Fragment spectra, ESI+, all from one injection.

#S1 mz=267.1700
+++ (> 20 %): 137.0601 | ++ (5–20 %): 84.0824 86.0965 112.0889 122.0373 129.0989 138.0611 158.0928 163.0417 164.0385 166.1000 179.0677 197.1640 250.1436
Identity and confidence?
C14H23N2O3+; most likely C14H22N2O3 as [M+H]+. No structure assigned. Likely class: Phenols. RT 3.8 min.
Peak assignments: 84.0824 C5H10N+ (C9H13NO3 lost) | 86.0965 C5H12N+ (C9H11NO3 lost) | 137.0601 C8H9O2+ (C6H14N2O lost) | 197.1640 C11H21N2O+ (C3H2O2 lost) | 250.1436 C14H20NO3+ (NH3 lost)
Possible structures for C14H22N2O3 [M+H]+ (probability): COc1cc(CCC(=O)NCCCCN)ccc1O (14%) | not listed (86%)

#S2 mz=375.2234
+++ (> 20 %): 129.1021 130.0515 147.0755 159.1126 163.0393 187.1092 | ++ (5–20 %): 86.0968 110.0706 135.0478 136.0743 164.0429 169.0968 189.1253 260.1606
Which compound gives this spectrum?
Low-mass fragments fit 86.0968 C5H12N+. RT 3.9 min.

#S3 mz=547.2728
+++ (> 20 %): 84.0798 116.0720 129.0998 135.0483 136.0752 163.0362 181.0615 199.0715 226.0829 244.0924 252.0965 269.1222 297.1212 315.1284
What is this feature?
C22H39N6O10+; most likely C22H38N6O10 as [M+H]+. No structure assigned. This scan alone may not settle the call. RT 3.9 min.
Peak assignments: 84.0798 C5H10N+ | 116.0720 C5H10NO2+ | 136.0752 C8H10NO+ | 181.0615 C8H9N2O3+ | 226.0829 C9H12N3O4+ | 244.0924 C9H14N3O5+

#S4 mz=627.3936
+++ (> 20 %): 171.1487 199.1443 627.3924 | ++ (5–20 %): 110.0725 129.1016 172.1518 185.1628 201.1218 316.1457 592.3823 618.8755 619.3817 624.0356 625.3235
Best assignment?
Unknown. RT 3.9 min.

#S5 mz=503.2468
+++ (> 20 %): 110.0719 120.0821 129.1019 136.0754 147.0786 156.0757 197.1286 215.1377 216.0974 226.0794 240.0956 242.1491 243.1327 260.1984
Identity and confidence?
C20H35N6O9+; most likely C20H34N6O9 as [M+H]+. No structure assigned. This scan alone may not settle the call. RT 4.0 min.
Peak assignments: 110.0719 C5H8N3+ | 120.0821 C8H10N+ | 136.0754 C8H10NO+ | 156.0757 C6H10N3O2+ | 197.1286 C10H17N2O2+ | 216.0974 C8H14N3O4+ | 242.1491 C11H20N3O3+

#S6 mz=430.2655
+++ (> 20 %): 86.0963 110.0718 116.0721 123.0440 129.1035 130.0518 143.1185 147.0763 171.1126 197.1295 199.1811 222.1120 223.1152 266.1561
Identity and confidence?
C19H36N5O6+; most likely C19H35N5O6 as [M+H]+. No structure assigned. This scan alone may not settle the call. RT 4.0 min.
Peak assignments: 86.0963 C5H12N+ | 110.0718 C5H8N3+ | 116.0721 C5H10NO2+ | 123.0440 C7H7O2+ | 143.1185 C7H15N2O+ | 147.0763 C5H11N2O3+ | 171.1126 C8H15N2O2+ | 197.1295 C10H17N2O2+ | 199.1811 C11H23N2O+ | 222.1120 C12H16NO3+

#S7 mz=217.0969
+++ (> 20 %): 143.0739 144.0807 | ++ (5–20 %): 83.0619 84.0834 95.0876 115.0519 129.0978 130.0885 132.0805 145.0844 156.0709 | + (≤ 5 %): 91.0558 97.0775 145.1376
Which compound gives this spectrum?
C12H13N2O2+; most likely C12H12N2O2 as [M+H]+. No structure assigned. RT 4.0 min.
Peak assignments: 83.0619 C4H7N2+ (C8H6O2 lost) | 91.0558 C7H7+ (C5H6N2O2 lost) | 97.0775 C5H9N2+ (C7H4O2 lost) | 115.0519 C4H7N2O2+ (C8H6 lost) | 132.0805 C9H10N+ (C3H3NO2 lost) | 144.0807 C10H10N+ (C2H3NO2 lost)

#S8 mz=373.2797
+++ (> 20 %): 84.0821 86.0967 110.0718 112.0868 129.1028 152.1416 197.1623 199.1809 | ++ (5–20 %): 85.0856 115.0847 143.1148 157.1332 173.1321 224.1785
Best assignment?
[M+H]+ of C18H36N4O4; a weak lead is Leu-Lys-Leu, CC(C)CC(N)C(=O)NC(CCCCN)C(=O)NC(CC(C)C)C(=O)O or something close to it. This scan alone may not settle the call. RT 4.1 min.
Peak assignments: 84.0821 C5H10N+ | 86.0967 C5H12N+ | 110.0718 C5H8N3+ | 112.0868 C5H10N3+ | 157.1332 C8H17N2O+ | 173.1321 C13H17+ | 199.1809 C11H23N2O+ (C7H14N2O3 lost)

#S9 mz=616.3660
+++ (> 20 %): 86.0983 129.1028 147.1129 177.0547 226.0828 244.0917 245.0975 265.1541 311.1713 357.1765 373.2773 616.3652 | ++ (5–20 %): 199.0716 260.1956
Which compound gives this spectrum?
No confident match or formula. RT 4.1 min.

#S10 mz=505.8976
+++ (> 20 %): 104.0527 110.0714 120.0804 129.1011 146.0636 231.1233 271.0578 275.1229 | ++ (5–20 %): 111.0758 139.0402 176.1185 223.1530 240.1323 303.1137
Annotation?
No annotation. RT 4.4 min.

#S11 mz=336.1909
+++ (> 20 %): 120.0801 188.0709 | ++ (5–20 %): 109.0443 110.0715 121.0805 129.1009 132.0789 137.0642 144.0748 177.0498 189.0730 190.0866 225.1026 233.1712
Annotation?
C17H26N3O4+; most likely C17H25N3O4 as [M+H]+. No structure assigned. This scan alone may not settle the call. RT 4.4 min.
Peak assignments: 110.0715 C5H8N3+ | 120.0801 C8H10N+ | 188.0709 C11H10NO2+ (C6H16N2O2 lost) | 190.0866 C11H12NO2+ (C6H14N2O2 lost) | 225.1026 C14H13N2O+ (C3H13NO3 lost)

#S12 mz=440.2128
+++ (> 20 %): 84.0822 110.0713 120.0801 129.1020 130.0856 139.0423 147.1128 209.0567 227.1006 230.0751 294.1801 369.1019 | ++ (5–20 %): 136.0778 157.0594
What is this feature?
Low-mass fragments fit 84.0822 C5H10N+. Often a marker: 84.0822 (lysine or pipecolate immonium); isomers are possible. RT 4.5 min.

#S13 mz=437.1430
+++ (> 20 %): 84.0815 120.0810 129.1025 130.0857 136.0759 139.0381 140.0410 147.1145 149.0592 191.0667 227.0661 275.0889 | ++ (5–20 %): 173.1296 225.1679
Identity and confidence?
Losses from the precursor: C6H10O5 to 275.0889. Low-mass fragments fit 84.0815 C5H10N+. Often a marker: 84.0815 (lysine or pipecolate immonium); isomers are possible. RT 4.5 min.

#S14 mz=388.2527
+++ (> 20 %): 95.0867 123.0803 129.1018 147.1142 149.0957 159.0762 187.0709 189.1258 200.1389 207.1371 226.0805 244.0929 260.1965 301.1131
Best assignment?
Low-mass fragments fit 95.0867 C7H11+. RT 4.5 min.

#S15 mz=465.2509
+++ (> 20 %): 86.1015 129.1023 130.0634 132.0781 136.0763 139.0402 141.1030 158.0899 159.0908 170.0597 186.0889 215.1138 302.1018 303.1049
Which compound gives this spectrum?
No confident match or formula. RT 4.6 min.

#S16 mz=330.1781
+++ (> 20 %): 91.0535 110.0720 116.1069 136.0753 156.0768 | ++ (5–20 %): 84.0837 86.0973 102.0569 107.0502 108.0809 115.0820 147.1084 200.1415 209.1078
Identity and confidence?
Low-mass fragments fit 86.0973 C5H12N+. RT 4.6 min.

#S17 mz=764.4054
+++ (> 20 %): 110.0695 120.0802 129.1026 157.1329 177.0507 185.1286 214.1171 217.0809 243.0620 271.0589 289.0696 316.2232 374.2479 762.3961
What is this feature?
Unknown. RT 4.7 min.

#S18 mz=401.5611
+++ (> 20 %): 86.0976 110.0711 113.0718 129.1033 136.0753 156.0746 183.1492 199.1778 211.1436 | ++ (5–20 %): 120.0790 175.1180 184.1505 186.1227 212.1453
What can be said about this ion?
Low-mass fragments fit 113.0718 C5H9N2O+, 86.0976 C5H12N+. Often a marker: 86.0976 (leucine or isoleucine immonium); isomers are possible. RT 4.7 min.

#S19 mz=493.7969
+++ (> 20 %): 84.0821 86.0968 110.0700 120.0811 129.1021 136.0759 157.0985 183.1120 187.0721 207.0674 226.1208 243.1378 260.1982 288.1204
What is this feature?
Low-mass fragments fit 120.0811 C8H10N+, 86.0968 C5H12N+, 84.0821 C5H10N+. Often a marker: 120.0811 (phenylalanine immonium), 86.0968 (leucine or isoleucine immonium), 84.0821 (lysine or pipecolate immonium); isomers are possible. RT 4.8 min.

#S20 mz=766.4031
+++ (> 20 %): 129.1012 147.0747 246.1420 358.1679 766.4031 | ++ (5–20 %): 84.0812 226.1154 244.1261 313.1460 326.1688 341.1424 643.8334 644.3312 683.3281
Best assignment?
Low-mass fragments fit 147.0747 C5H11N2O3+, 84.0812 C5H10N+. Often a marker: 84.0812 (lysine or pipecolate immonium); isomers are possible. RT 5.0 min.

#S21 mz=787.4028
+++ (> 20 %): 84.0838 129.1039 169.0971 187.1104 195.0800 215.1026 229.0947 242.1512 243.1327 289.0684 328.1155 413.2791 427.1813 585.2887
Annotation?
No annotation. RT 5.2 min.

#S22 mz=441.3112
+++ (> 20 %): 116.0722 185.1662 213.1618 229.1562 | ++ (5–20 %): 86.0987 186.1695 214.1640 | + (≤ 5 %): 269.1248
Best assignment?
C22H41N4O5+; most likely C22H40N4O5 as [M+H]+. No structure assigned. This scan alone may not settle the call. RT 5.2 min.
Peak assignments: 116.0722 C5H10NO2+ | 185.1662 C10H21N2O+ | 269.1248 C11H17N4O4+ (C11H24O lost)

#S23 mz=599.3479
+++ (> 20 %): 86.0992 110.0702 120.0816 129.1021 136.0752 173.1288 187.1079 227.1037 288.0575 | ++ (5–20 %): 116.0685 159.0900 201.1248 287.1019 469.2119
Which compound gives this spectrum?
No annotation. RT 5.2 min.

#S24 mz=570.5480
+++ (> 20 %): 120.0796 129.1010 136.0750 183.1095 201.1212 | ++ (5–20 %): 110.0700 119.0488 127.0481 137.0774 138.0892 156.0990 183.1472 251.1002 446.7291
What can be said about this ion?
Not annotated. RT 5.3 min.

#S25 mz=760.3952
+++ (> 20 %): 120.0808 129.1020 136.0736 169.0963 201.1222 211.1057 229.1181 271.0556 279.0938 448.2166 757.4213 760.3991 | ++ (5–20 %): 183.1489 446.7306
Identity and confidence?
Not annotated. RT 5.3 min.

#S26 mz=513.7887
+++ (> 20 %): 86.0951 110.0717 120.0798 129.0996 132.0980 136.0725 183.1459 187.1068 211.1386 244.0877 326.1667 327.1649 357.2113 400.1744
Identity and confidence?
Low-mass fragments fit 86.0951 C5H12N+. Often a marker: 86.0951 (leucine or isoleucine immonium); isomers are possible. RT 5.3 min.

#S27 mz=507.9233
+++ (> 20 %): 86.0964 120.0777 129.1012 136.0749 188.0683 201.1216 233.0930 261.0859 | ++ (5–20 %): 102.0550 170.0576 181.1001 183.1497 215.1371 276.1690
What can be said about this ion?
Low-mass fragments fit 102.0550 C4H8NO2+, 86.0964 C5H12N+. Often a marker: 86.0964 (leucine or isoleucine immonium); isomers are possible. RT 5.3 min.

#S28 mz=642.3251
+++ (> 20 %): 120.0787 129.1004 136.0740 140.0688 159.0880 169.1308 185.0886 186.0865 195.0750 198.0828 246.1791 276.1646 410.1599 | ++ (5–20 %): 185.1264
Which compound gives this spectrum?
Unassigned. RT 5.4 min.

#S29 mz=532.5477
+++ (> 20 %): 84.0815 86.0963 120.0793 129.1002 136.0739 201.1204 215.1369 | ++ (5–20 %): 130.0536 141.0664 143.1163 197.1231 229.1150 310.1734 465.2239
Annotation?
Low-mass fragments fit 86.0963 C5H12N+, 84.0815 C5H10N+. Often a marker: 86.0963 (leucine or isoleucine immonium), 84.0815 (lysine or pipecolate immonium); isomers are possible. RT 5.4 min.

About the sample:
Species: Solanum tuberosum
Mass spectrometer: maXis Impact
Method: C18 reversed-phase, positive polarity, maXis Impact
Treatment: Baked
Material: potato tuber
Flesh color: Red
Strain: Mountain Rose
Project: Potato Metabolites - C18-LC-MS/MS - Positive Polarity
